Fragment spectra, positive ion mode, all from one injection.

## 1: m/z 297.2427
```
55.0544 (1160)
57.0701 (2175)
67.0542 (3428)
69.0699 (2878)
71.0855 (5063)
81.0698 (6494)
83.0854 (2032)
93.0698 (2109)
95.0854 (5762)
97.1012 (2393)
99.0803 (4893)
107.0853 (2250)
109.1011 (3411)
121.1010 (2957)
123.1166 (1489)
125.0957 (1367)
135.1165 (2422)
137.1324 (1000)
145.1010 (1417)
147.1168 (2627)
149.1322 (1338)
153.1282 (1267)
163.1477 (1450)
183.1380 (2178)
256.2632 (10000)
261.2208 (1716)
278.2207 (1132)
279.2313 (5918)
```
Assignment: Composition C18H33O3+; not identified further. Estimated probability 1.00. tR 8.6 min.
Annotated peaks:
- 55.0544: C4H7+
- 57.0701: C4H9+
- 67.0542: C5H7+
- 69.0699: C5H9+
- 71.0855: C5H11+
- 81.0698: C6H9+
- 83.0854: C6H11+
- 93.0698: C7H9+
- 95.0854: C7H11+
- 97.1012: C7H13+
- 99.0803: C6H11O+ (loss of C12H22O2)
- 107.0853: C8H11+ (loss of C10H22O3)
- 109.1011: C8H13+ (loss of C10H20O3)
- 121.1010: C9H13+ (loss of C9H20O3)
- 123.1166: C9H15+ (loss of C9H18O3)
- 125.0957: C8H13O+ (loss of C10H20O2)
- 135.1165: C10H15+ (loss of C8H18O3)
- 137.1324: C10H17+ (loss of C8H16O3)
- 145.1010: C11H13+ (loss of C7H20O3)
- 147.1168: C11H15+ (loss of C7H18O3)
- 149.1322: C11H17+ (loss of C7H16O3)
- 153.1282: C10H17O+ (loss of C8H16O2)
- 163.1477: C12H19+ (loss of C6H14O3)
- 183.1380: C11H19O2+ (loss of C7H14O)
- 261.2208: C18H29O+ (loss of 2 H2O)
- 279.2313: C18H31O2+ (loss of H2O)

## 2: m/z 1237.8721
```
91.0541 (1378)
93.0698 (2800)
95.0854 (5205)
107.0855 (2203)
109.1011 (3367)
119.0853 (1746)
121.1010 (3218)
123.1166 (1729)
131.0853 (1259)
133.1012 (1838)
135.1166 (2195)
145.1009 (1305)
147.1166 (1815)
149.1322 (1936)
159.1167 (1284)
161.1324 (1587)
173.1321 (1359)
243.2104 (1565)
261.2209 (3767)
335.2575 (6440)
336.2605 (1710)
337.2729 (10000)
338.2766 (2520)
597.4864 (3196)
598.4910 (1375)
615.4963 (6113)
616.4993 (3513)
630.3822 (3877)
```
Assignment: Fragments with one fitting formula: 173.1321 C13H17+, 161.1324 C12H17+, 159.1167 C12H15+, 149.1322 C11H17+, 147.1166 C11H15+, 145.1009 C11H13+, 135.1166 C10H15+, 133.1012 C10H13+, 131.0853 C10H11+, 123.1166 C9H15+, 121.1010 C9H13+, 119.0853 C9H11+, 109.1011 C8H13+, 107.0855 C8H11+, 95.0854 C7H11+, 93.0698 C7H9+, 91.0541 C7H7+. tR 9.0 min.

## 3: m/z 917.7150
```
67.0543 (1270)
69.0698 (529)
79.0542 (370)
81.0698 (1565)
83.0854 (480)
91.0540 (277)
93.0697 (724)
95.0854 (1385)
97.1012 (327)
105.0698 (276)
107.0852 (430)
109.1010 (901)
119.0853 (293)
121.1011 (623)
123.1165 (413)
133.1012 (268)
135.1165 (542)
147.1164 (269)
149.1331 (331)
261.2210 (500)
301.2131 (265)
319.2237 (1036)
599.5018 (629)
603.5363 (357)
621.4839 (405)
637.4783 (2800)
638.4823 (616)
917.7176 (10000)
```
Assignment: Likely formula C57H98O7 ([M+Na]+, ion C57H98NaO7+). Estimated probability 0.72. tR 9.5 min.
Annotated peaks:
- 67.0543: C5H7+
- 69.0698: C5H9+
- 79.0542: C6H7+
- 81.0698: C6H9+
- 83.0854: C6H11+
- 91.0540: C7H7+
- 93.0697: C7H9+
- 95.0854: C7H11+
- 97.1012: C7H13+
- 105.0698: C8H9+
- 107.0852: C8H11+
- 109.1010: C8H13+
- 119.0853: C9H11+
- 121.1011: C9H13+
- 123.1165: C9H15+
- 133.1012: C10H13+
- 135.1165: C10H15+
- 147.1164: C11H15+
- 149.1331: C11H17+
- 261.2210: C18H29O+
- 301.2131: C18H30NaO2+
- 319.2237: C18H32NaO3+
- 621.4839: C39H66NaO4+
- 637.4783: C39H66NaO5+
- 917.7176: C57H98NaO7+ (precursor)

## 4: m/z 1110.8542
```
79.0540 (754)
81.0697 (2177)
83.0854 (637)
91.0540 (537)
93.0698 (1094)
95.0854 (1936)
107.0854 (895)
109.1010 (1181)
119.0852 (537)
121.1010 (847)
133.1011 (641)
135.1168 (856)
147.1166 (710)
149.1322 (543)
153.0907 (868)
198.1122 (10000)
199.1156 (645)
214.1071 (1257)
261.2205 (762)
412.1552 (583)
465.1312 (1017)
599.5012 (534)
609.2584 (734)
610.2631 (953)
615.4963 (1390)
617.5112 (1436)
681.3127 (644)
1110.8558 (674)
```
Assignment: Fragments with one fitting formula: 149.1322 C11H17+, 147.1166 C11H15+, 135.1168 C10H15+, 133.1011 C10H13+, 121.1010 C9H13+, 119.0852 C9H11+, 109.1010 C8H13+, 107.0854 C8H11+, 95.0854 C7H11+, 93.0698 C7H9+, 91.0540 C7H7+, 83.0854 C6H11+, 81.0697 C6H9+, 79.0540 C6H7+. tR 10.0 min.

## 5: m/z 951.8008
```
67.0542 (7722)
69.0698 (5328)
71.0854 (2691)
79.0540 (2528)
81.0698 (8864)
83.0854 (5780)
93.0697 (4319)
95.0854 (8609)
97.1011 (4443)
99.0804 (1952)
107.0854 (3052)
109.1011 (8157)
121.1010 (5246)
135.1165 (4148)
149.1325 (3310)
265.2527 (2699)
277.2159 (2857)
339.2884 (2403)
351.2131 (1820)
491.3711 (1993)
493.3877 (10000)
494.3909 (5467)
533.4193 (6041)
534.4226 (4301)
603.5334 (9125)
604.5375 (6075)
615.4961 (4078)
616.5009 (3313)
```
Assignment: Tentative composition C57H108NO9+. tR 10.5 min.

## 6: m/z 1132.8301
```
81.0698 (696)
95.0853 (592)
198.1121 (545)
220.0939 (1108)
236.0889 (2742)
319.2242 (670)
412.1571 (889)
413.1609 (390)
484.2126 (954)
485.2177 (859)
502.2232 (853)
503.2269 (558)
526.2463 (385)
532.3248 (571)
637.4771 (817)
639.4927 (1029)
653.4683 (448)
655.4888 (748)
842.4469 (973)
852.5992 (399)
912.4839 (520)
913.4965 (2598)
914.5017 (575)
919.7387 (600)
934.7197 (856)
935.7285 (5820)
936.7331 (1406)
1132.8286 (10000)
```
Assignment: Fragments with one fitting formula: 95.0853 C7H11+, 81.0698 C6H9+. tR 10.9 min.

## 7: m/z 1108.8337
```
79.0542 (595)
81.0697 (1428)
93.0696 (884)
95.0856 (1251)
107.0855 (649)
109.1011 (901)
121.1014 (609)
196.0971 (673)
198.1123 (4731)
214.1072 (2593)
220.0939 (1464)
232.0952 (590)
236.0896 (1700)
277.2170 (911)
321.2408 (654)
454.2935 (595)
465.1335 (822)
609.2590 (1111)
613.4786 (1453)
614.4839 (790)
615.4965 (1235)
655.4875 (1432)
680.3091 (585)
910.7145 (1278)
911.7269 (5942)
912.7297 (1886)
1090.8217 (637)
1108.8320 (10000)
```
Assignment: Neutral losses: H2O to 1090.8217. Fragments with one fitting formula: 121.1014 C9H13+, 109.1011 C8H13+, 107.0855 C8H11+, 95.0856 C7H11+, 93.0696 C7H9+, 81.0697 C6H9+, 79.0542 C6H7+. tR 11.0 min.

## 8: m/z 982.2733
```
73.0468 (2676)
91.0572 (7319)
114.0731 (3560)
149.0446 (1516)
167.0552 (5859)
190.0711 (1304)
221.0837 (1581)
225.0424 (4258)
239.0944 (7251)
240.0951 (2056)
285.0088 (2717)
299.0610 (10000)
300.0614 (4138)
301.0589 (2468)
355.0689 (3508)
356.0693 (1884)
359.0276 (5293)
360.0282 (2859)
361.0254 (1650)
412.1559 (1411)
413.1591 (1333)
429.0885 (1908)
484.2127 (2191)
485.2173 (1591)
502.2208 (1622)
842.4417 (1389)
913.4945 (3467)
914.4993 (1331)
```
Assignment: Likely siloxane background ion. Estimated probability 0.95. tR 11.6 min.

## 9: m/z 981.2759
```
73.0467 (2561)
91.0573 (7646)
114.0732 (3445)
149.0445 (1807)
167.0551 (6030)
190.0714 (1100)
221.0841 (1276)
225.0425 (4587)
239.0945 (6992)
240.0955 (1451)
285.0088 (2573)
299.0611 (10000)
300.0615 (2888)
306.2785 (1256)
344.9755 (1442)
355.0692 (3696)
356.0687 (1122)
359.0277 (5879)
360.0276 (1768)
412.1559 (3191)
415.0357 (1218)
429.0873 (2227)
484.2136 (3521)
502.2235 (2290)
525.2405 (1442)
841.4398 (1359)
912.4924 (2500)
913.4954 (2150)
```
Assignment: Likely siloxane background ion. Estimated probability 0.95. tR 11.7 min.

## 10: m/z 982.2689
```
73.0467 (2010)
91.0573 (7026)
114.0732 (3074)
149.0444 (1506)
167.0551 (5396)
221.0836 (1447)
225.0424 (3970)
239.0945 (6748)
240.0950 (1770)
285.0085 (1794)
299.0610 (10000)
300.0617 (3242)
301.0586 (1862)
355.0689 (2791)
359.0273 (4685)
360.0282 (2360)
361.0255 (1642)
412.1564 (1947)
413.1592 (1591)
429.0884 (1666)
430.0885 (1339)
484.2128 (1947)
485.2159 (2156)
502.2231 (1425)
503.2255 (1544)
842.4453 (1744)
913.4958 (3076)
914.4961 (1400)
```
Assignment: Likely siloxane background ion. Estimated probability 0.95. tR 11.9 min.

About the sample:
MS platform: Q Exactive
Run type: blank
Method: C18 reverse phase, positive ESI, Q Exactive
Title: Chemical and Genetic Fungal Diversity
Keywords: LCMS, ALTERNARIA
